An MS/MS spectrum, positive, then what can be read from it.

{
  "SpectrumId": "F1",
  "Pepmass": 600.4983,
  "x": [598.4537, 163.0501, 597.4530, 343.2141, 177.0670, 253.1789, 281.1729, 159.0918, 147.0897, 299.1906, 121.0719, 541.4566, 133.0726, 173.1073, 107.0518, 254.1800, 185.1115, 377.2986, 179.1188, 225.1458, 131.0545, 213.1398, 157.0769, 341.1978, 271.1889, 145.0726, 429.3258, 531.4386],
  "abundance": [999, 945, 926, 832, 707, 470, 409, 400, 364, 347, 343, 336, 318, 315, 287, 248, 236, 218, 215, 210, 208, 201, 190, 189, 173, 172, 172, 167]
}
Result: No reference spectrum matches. Formula: undetermined. Eluted at 10.5 min.

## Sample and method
Species: Sarcophyton glaucum
Instrument: maXis
Study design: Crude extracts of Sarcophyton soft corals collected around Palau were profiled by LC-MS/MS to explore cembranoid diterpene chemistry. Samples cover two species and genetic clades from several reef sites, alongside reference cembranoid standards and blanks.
Strain: S. glaucum clade D
Method: C18 reverse phase, ESI positive, maXis
Latitude and longitude as deposited: 7.08 N, 134.26 E
Setting: Turtle Cove
Material: soft coral crude extract
Extract: dichloromethane-methanol (1:1)
Title: Sarcophyton coral samples from Palau
Keywords: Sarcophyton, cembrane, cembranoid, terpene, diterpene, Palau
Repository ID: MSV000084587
